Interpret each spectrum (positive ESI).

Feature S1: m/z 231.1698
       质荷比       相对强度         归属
   86.0973        100  C5H12N+
   87.0987         16
   95.0506          7
   95.0852          6   C7H11+
   99.0643          5
  100.0861          6
  103.0551          7    C8H7+
  105.0664          5 C3H9N2O2+
  119.0565          6
  119.0943          5
  125.0196          4
  130.0853         10 C6H12NO2+
  144.0424          5
  146.0679          5
  146.9732          6
  149.0259          6
  164.0135          6
  169.1289          5
  170.0566          5
  177.0625          5
  181.0779          7
  184.0976         13
  186.0900          8
  190.1234          6
  221.0428          6
  223.1012          5
Call: C11H23N2O3+; most likely C11H22N2O3 as [M+H]+. No structure assigned. Likely class: Carboxylic acids and derivatives. A better scan would help confirm this. (p = 0.74). Observed at 41 s.

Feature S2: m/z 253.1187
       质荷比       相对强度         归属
   93.0708         14
  103.0561         11
  104.1077          9
  105.0677          9
  115.0538          6    C9H7+
  118.0631         12
  119.0795          7
  120.0807         51  C8H10N+
  121.0857         13
  129.0711         13
  133.1056          8
  146.0577         10
  146.0963        100 C10H12N+
  147.0921         13 C9H11N2+
  150.0999          6
  150.9845         10
  162.0170          9
  162.0992          9
  164.0541          7
  164.1095          8
  165.0946          6
  167.0816          7 C8H11N2O2+ (loss of C4H6O2)
  178.9851          6
  192.1008         14 C11H14NO2+ (loss of CH3NO2)
  199.9280         10
  206.1199         18
  208.1459          6
  232.0915          7
Call: Tentative composition C12H17N2O4+. (p = 0.79). Observed at 46 s.

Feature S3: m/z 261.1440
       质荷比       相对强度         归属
   84.0444         50  C4H6NO+
   86.0986         39
   87.1020          5
  114.0557          7 C5H8NO2+
  124.0504          5
  130.0505         44 C5H8NO3+
  131.0563          8
  138.0929          5
  142.0519          8
  149.0703          4 C8H9N2O+
  151.1169          6
  152.1074         13 C9H14NO+
  156.0648         11 C7H10NO3+
  158.0609          4
  170.1173         45 C9H16NO2+ (loss of C2H5NO3)
  171.1212          5
  172.1286          5
  186.1192          4
  197.1257          6
  198.1115        100 C10H16NO3+ (loss of CH5NO2)
  199.1130          9
  217.0982          5
  243.1339          6 C11H19N2O4+ (loss of H2O)
  244.1195         25
  261.1426          6 C11H21N2O5+ (precursor)
Call: Likely gamma-Glutamylleucine, CC(C)CC(NC(=O)CCC(N)C(=O)O)C(=O)O or a close isomer (C11H20N2O5, [M+H]+). Likely class: Carboxylic acids and derivatives. (p = 0.85). Observed at 49 s.
Chance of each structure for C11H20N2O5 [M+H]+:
- gamma-Glutamylleucine, CC(C)CC(NC(=O)CCC(N)C(=O)O)C(=O)O, p=0.44
- gamma-Glu-Ile, CCC(C)C(NC(=O)CCC(N)C(=O)O)C(=O)O, p=0.05
- CC(C)CC(NC(CCC(N)=O)C(=O)O)C(=O)O, p=0.04
- Glu-Leu, CC(C)CC(NC(=O)C(N)CCC(=O)O)C(=O)O, p=0.03
- other, p=0.44

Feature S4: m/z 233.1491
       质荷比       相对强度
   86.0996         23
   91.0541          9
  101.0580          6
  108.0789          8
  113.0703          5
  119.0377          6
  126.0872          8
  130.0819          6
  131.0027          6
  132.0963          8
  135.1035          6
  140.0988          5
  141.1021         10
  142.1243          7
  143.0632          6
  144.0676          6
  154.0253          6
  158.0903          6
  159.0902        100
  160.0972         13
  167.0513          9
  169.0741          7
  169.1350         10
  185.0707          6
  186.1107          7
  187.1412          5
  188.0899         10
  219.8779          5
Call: Tentative composition C10H21N2O4+. A better scan would help confirm this. Observed at 33 s.

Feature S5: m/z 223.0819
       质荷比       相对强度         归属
   82.0391          5  C3H4N3+
  103.0544         23
  110.0361         22 C6H6O2+•
  115.0532          8
  119.0353         23  C5H3N4+
  119.0756         18
  120.0823         21
  128.0408          5
  134.0596          4 C8H8NO+ (loss of CH3N3O2)
  136.0159          6
  136.9329          4
  137.0458        100 C5H5N4O+ (loss of C4H6O2)
  138.0514         16
  144.0769          6
  153.0425         18 C7H7NO3+•
  154.0248          8 C5H4N3O3+ (loss of C4H7N)
  158.0975          8
  159.0969          5
  161.0682          5
  176.1058          5
  180.0953          4
  203.0840          4
Call: C9H11N4O3+; most likely C9H10N4O3 as [M+H]+. No structure assigned. (p = 0.83). Observed at 38 s.

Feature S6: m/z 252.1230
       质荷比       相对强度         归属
  103.0555          4
  117.0675          7
  118.0634          5
  119.0696          4 C5H11O3+
  120.0830         19
  121.0858          8
  128.0637          5
  129.0702         17   C10H9+
  130.0673         13
  135.1024          6
  136.0616          8
  136.1172          4
  146.0964        100 C10H12N+
  146.1307          5
  146.9966          5
  147.0993         15
  150.9642          4
  157.0754          4
  162.0832          8
  188.1141          6
  192.1019         12 C11H14NO2+ (loss of C2H4O2)
  206.1216         21
  226.1356          5
  229.1353          5
  240.0602          4
Call: C13H18NO4+; most likely C13H17NO4 as [M+H]+. No structure assigned. A better scan would help confirm this. (p = 0.81). Observed at 48 s.

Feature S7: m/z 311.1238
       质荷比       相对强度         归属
   84.0466         14
   91.0552         14
  105.0703          8    C8H9+
  110.0682         14
  117.0625         10
  119.0484         34   C8H7O+
  120.0510         23
  120.0813         17  C8H10N+
  123.0435         72  C7H7O2+
  124.0474         11
  130.0653         10   C9H8N+
  132.0825         34
  133.0804         10
  136.0749        100 C8H10NO+
  138.0071          9
  147.0436         46  C9H7O2+
  148.0872         10 C10H12O+•
  165.0539         75  C9H9O3+
  165.0992          8
  166.0585         18
  178.0824         10
  194.0475          8
  196.0727         12 C10H12O4+•
  202.0852         23 C12H12NO2+
  208.1220         12
  213.1264         11
  215.1349          8
  248.0898         13
Call: Tentatively Glutamyltyrosine, NC(CCC(=O)NC(Cc1ccc(O)cc1)C(=O)O)C(=O)O or a related isomer (C14H18N2O6, [M+H]+). Likely class: Carboxylic acids and derivatives. (p = 0.70). Observed at 34 s.
Chance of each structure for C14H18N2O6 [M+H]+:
- Glutamyltyrosine, NC(CCC(=O)NC(Cc1ccc(O)cc1)C(=O)O)C(=O)O, p=0.47
- alpha-Glutamyl-Tyrosine, NC(CCC(=O)O)C(=O)NC(Cc1ccc(O)cc1)C(=O)O, p=0.06
- tyrosylglutamic acid, NC(Cc1ccc(O)cc1)C(=O)NC(CCC(=O)O)C(=O)O, p=0.04
- other, p=0.43

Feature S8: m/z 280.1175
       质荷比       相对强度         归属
   91.0572         31
   93.0718          9
  103.0540         12    C8H7+
  105.0719         16
  108.0478          9
  110.0732         20
  113.1081         17
  119.0471         20
  120.0809         34  C8H10N+
  123.0808         36  C8H11O+
  124.0806         13
  130.0657         16   C9H8N+
  131.0524          9
  132.0806         15  C9H10N+
  136.0761        100 C8H10NO+
  141.1011         14
  149.0577         11
  149.1089         10
  152.1060         15 C9H14NO+
  154.0658         13  C11H8N+
  162.0876         15
  163.1044          9
  166.0647          9  C12H8N+
  169.1339         13
  174.0882         12
  192.1006         18 C11H14NO2+ (loss of C3H4O3)
  209.0585          9 C14H9O2+ (loss of H9NO3)
  215.1387         37
Call: Tentative composition C14H18NO5+. (p = 0.79). Observed at 34 s.

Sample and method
Organism or sample type: Mus musculus
MS platform: impact
This injection: health: healthy; method: C18 RP-UHPLC, Bruker Maxis Impact, positive ESI; extract: methanol-water (1:1); material: caecum tissue
Study: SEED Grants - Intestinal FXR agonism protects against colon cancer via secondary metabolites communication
Keywords: SEED Grants, Mouse, GNPS, Metabolomics
